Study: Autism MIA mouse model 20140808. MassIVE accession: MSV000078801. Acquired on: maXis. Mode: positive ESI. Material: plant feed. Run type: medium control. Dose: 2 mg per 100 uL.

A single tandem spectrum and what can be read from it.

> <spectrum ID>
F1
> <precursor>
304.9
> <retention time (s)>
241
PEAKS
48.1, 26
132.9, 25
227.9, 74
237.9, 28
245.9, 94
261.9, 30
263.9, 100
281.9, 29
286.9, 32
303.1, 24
Likely inorganic or metal-containing ion.
